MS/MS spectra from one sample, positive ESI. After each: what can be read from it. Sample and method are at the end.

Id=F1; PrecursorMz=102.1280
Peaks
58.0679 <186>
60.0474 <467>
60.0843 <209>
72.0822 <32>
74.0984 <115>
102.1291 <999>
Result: Best ion formula, uncertain: C6H16N+. RT 493 s.

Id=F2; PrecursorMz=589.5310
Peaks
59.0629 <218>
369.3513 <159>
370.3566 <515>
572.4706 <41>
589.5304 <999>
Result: Best ion formula, uncertain: C37H69N2O3+. Another ion of the same compound would help confirm this. RT 490 s.
Assigned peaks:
- 589.5304 = C37H69N2O3+ precursor
- 369.3513 = C27H45+

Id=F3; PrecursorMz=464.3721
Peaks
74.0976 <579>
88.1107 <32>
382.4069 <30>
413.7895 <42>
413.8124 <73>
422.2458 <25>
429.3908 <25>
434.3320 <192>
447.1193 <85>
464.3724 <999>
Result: Best ion formula, uncertain: C28H50NO4+. This scan alone may not settle the call. RT 489 s.
Assigned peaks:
- 464.3724 = C28H50NO4+ precursor
- 74.0976 = C4H12N+

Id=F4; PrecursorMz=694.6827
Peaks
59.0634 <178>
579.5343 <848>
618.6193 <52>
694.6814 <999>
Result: Likely inorganic or metal-containing ion. RT 515 s.

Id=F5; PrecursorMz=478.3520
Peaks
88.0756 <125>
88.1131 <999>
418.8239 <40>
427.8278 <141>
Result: Tentative formulas, best first: C28H48NO5+ (score 0.52, explains 57%). Top candidate: [M+H]+ of C28H47NO5. Assuming C28H48NO5+: fragments: 88.1131 C5H14N+, 88.0756 C4H10NO+. RT 491 s.

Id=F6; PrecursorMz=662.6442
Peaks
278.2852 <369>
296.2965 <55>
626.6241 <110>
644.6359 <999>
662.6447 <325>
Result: A weak lead: Cer 43:2;O2, C43H83NO3, [M+H]+. RT 513 s.
Assigned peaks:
- 662.6447 = C43H84NO3+ precursor
- 644.6359 = C43H82NO2+
- 626.6241 = C43H80NO+
- 296.2965 = C19H38NO+
- 278.2852 = C19H36N+

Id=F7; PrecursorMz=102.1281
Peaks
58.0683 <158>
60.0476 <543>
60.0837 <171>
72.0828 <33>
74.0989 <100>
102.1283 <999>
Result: Best ion formula, uncertain: C6H16N+. RT 471 s.

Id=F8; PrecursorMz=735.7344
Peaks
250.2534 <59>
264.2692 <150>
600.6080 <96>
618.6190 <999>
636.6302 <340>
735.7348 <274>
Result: A weak lead: Cer 47:2;O2, C47H91NO3, [M+NH4]+. RT 518 s.
Assigned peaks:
- 735.7348 = C47H95N2O3+ precursor
- 636.6302 = C41H82NO3+
- 618.6190 = C41H80NO2+
- 264.2692 = C18H34N+
- 250.2534 = C17H32N+

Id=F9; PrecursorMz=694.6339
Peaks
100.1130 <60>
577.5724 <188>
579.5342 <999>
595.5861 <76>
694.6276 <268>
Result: Best ion formula, uncertain: C43H84NO5+. RT 477 s.
Assigned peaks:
- 694.6276 = C43H84NO5+ precursor
- 579.5342 = C37H71O4+
- 577.5724 = C42H73+
- 100.1130 = C6H14N+

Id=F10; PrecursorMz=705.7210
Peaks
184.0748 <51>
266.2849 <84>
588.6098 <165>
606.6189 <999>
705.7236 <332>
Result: Tentative formulas, best first: C46H93N2O2+ (score 0.29, explains 79%). RT 514 s.

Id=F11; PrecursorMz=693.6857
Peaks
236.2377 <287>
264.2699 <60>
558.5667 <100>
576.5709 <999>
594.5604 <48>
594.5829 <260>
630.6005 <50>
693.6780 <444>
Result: Tentative formulas, best first: C44H89N2O3+ (score 0.39, explains 58%). RT 479 s.

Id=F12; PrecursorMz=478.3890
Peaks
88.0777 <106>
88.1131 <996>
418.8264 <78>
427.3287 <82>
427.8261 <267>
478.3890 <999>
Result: Best ion formula, uncertain: C29H52NO4+. This scan alone may not settle the call. RT 504 s.
Assigned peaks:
- 478.3890 = C29H52NO4+ precursor
- 88.1131 = C5H14N+

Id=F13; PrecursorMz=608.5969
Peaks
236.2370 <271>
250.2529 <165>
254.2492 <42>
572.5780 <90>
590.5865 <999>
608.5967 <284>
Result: A weak lead: Cer 39:1;O2, C39H77NO3, [M+H]+. RT 492 s.
Assigned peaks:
- 608.5967 = C39H78NO3+ precursor
- 590.5865 = C39H76NO2+
- 572.5780 = C39H74NO+
- 254.2492 = C16H32NO+
- 250.2529 = C17H32N+
- 236.2370 = C16H30N+

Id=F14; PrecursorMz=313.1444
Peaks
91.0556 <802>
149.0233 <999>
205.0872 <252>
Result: [M+H]+ of C19H20O4; probably Benzyl butyl phthalate, CCCCOC(=O)c1ccccc1C(=O)OCc1ccccc1 or a near isomer. Likely class: Benzene and substituted derivatives. RT 491 s.
Ranked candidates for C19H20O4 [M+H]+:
- 0.45 Benzyl butyl phthalate, CCCCOC(=O)c1ccccc1C(=O)OCc1ccccc1
- 0.55 other
Assigned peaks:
- 205.0872 = C12H13O3+
- 149.0233 = C8H5O3+

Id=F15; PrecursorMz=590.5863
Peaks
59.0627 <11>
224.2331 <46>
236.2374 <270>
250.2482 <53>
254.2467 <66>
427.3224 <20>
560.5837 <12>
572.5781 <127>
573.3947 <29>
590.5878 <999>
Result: A weak lead: Cer 39:1;O2, C39H77NO3, [M+H-H2O]+. This scan alone may not settle the call. RT 494 s.
Assigned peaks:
- 590.5878 = C39H76NO2+ precursor
- 572.5781 = C39H74NO+
- 236.2374 = C16H30N+

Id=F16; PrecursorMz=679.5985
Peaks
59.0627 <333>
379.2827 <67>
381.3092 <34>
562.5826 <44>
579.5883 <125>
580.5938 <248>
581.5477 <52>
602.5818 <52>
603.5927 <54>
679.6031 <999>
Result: The ion is C41H79N2O5+. Another ion of the same compound would help confirm this. RT 482 s.

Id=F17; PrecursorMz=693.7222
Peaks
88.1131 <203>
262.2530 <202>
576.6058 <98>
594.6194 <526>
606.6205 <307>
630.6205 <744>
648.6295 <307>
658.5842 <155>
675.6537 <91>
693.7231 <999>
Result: Likely inorganic or metal-containing ion. This scan alone may not settle the call. RT 513 s.

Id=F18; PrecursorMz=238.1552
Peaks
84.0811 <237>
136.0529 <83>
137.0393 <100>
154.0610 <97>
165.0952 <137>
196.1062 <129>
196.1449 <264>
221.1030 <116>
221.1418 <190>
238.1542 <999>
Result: Best ion formula, uncertain: C12H20N3O2+. Another ion of the same compound would help confirm this. RT 486 s.

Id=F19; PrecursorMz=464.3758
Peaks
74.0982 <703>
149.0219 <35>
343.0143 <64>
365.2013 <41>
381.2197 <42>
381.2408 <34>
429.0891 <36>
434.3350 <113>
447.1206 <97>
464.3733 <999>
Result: Best ion formula, uncertain: C28H50NO4+. This scan alone may not settle the call. RT 524 s.

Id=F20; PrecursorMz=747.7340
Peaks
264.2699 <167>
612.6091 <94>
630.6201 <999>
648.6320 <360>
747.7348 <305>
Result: A weak lead: Cer 48:3;O2, C48H91NO3, [M+NH4]+. RT 506 s.
Assigned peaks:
- 747.7348 = C48H95N2O3+ precursor
- 648.6320 = C42H82NO3+
- 630.6201 = C42H80NO2+
- 264.2699 = C18H34N+

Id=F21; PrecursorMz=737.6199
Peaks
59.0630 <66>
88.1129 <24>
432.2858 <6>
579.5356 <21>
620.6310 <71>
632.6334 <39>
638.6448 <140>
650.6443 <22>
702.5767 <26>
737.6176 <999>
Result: Best ion formula, uncertain: C47H81N2O4+. Another ion of the same compound would help confirm this. RT 523 s.

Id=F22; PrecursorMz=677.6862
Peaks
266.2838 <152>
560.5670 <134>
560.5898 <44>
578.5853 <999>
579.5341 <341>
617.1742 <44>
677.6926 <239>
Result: Likely inorganic or metal-containing ion. RT 484 s.

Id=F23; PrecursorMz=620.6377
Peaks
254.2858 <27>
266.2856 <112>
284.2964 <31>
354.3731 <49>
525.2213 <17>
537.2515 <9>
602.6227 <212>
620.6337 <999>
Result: Best ion formula, uncertain: C41H82NO2+. This scan alone may not settle the call. RT 527 s.
Ranked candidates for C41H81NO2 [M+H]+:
- 0.13 CCCCCCCCCCCCCC=CC(O)C(C)NC(=O)CCCCCCCCCCCCCCCCCCCCCC (in silico)
- 0.87 other
Assigned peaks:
- 620.6337 = C41H82NO2+ precursor
- 602.6227 = C41H80NO+
- 354.3731 = C23H48NO+
- 284.2964 = C18H38NO+
- 266.2856 = C18H36N+
- 254.2858 = C17H36N+

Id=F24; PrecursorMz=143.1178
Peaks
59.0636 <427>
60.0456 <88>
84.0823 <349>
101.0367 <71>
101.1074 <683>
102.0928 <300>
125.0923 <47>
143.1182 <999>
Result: Best ion formula, uncertain: C7H15N2O+. Another ion of the same compound would help confirm this. RT 494 s.

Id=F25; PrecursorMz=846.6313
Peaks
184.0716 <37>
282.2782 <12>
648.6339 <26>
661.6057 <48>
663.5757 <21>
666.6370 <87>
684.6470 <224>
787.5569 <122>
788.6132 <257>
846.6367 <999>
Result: C48H90NNaO7P+; most likely C48H90NO7P as [M+Na]+. No structure assigned. Likely class: Glycerophospholipids. RT 477 s.
Assigned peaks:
- 846.6367 = C48H90NNaO7P+ precursor
- 788.6132 = C48H85O6P+•
- 663.5757 = C45H75O3+
- 282.2782 = C18H36NO+

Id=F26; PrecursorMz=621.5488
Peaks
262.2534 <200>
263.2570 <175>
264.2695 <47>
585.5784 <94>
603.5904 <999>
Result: Best ion formula, uncertain: C39H73O5+. Much of the strong signal is not assigned to this ion. RT 481 s.

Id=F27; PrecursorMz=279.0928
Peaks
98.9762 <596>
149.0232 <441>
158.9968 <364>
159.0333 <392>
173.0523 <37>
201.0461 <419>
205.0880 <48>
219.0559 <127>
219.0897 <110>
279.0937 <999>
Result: The ion is C18H16OP+. Much of the strong signal is not assigned to this ion. RT 488 s.

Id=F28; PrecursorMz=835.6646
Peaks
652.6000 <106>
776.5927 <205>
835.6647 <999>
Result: [M+Na]+ of SM 42:2;O2, C47H93N2O6P. RT 464 s.
Assigned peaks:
- 835.6647 = C47H93N2NaO6P+ precursor
- 776.5927 = C44H84NNaO6P+
- 652.6000 = C42H79NNaO2+

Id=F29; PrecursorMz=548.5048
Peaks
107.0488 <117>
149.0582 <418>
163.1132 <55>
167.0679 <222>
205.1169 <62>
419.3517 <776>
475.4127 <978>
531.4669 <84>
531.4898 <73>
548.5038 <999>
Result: The ion is C35H66NO3+. This scan alone may not settle the call. RT 509 s.

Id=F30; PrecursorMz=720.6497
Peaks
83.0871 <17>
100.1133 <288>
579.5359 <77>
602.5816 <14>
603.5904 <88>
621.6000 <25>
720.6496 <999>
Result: Best ion formula, uncertain: C45H86NO5+. RT 480 s.

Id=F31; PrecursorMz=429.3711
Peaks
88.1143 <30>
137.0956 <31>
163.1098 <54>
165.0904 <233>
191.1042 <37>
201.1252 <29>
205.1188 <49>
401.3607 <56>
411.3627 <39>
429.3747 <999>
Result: The ion is C29H49O2+. This scan alone may not settle the call. RT 519 s.
Assigned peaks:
- 429.3747 = C29H49O2+ precursor
- 411.3627 = C29H47O+
- 165.0904 = C10H13O2+
- 137.0956 = C9H13O+

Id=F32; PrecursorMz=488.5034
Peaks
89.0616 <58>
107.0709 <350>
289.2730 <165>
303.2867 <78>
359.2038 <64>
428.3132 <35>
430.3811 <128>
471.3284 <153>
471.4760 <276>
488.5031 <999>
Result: Best ion formula, uncertain: C30H66NO3+. This scan alone may not settle the call. RT 478 s.
Ranked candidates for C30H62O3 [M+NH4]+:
- 0.15 1-[2-(2-tridecoxyethoxy)ethoxy]tridecane, CCCCCCCCCCCCCOCCOCCOCCCCCCCCCCCCC
- 0.07 CCCCCCCCCCCCCCCCCCCCCCCCCCOCCOCCO (in silico)
- 0.78 other
Assigned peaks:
- 488.5031 = C30H66NO3+ precursor
- 471.4760 = C30H63O3+
- 289.2730 = C17H37O3+
- 107.0709 = C4H11O3+

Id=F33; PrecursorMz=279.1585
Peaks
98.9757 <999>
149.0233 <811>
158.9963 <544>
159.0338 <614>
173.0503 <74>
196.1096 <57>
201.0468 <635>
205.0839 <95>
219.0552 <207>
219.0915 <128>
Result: Likely calcium adduct ion: CaC10H27N2O4+. RT 471 s.

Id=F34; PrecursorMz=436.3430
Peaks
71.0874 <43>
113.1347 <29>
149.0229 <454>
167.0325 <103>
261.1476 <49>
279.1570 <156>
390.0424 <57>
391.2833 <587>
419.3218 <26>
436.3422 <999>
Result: C26H46NO4+; most likely C26H42O4 as [M+NH4]+. No structure assigned. Likely class: Benzene and substituted derivatives. This scan alone may not settle the call. RT 491 s.
Assigned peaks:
- 436.3422 = C26H46NO4+ precursor
- 391.2833 = C24H39O4+
- 149.0229 = C8H5O3+

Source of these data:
Organism or sample type: Homo sapiens
This injection: clinical group: scleroderma with PAH; method: reversed-phase LC-MS, positive mode, QTOF; treatment: peak exercise; material: plasma
Study: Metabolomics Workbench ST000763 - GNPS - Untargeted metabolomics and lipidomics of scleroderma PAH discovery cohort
